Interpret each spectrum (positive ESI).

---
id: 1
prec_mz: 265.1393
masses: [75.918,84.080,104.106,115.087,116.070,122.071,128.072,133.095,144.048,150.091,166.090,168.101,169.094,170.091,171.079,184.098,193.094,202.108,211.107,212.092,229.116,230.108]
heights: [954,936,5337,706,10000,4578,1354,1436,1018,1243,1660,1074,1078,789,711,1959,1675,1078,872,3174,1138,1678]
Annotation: Ion formula probably C10H21N2O6+. This scan alone may not settle the call. RT = 0.2 min.
Fragment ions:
- m/z 84.080 C5H10N+
- m/z 104.106 C5H14NO+
- m/z 115.087 C5H11N2O+
- m/z 116.070 C5H10NO2+
- m/z 122.071 C8H10O+•
- m/z 150.091 C9H12NO+
- m/z 168.101 C9H14NO2+
- m/z 202.108 C9H16NO4+
- m/z 211.107 C10H15N2O3+

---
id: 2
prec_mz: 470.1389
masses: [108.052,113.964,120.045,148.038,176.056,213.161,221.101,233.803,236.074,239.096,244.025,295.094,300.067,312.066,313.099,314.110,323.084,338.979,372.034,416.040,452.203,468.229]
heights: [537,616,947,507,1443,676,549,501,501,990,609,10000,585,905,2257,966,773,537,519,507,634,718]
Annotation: Ion formula probably C20H20N7O7+. This scan alone may not settle the call. RT = 1.7 min.
Fragment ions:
- m/z 120.045 C7H6NO+
- m/z 176.056 C7H6N5O+
- m/z 300.067 C8H10N7O6+
Candidates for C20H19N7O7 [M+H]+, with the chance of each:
- N=c1nc(O)c2nc(CN(C=O)c3ccc(C(=O)NC(CCC(=O)O)C(=O)O)cc3)cnc2[nH]1: 30%
- CC(=O)N(C(=O)c1ccc(NCc2cnc3nc(N)[nH]c(=O)c3n2)cc1)C(CC(=O)O)C(=O)O: 6%
- Nc1nc2ncc(CNc3ccc(C(=O)NC(CCC(=O)OC=O)C(=O)O)cc3)nc2c(=O)[nH]1: 5%
- Nc1nc2ncc(CNc3ccc(C(=O)N(C=O)C(CCC(=O)O)C(=O)O)cc3)nc2c(=O)[nH]1: 5%
- something else: 54%

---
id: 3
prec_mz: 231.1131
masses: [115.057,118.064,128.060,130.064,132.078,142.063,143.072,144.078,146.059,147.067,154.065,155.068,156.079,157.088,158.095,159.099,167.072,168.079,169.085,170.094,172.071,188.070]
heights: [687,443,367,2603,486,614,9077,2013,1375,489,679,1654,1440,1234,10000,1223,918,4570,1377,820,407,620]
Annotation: [M+H]+ of C13H14N2O2; probably Tetrahydroharman-3-carboxylic acid, CC1NC(C(=O)O)Cc2c1[nH]c1ccccc21 or a near isomer. RT = 2.3 min.
Fragment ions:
- m/z 118.064 C8H8N+
- m/z 130.064 C9H8N+
- m/z 143.072 C10H9N+•
- m/z 146.059 C9H8NO+
- m/z 154.065 C11H8N+
- m/z 156.079 C11H10N+
- m/z 157.088 C11H11N+•
- m/z 158.095 C11H12N+
- m/z 168.079 C12H10N+
- m/z 188.070 C11H10NO2+
Candidates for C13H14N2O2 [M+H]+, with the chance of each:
- Tetrahydroharman-3-carboxylic acid, CC1NC(C(=O)O)Cc2c1[nH]c1ccccc21: 42%
- something else: 58%

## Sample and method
Sample origin: Mus musculus
Mass spectrometer: impact
Method: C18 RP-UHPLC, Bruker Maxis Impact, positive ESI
Extract: methanol-water (1:1)
Health: healthy
Material: caecum tissue
Dataset: SEED Grants - Intestinal FXR agonism protects against colon cancer via secondary metabolites communication
Keywords: SEED Grants, Mouse, GNPS, Metabolomics
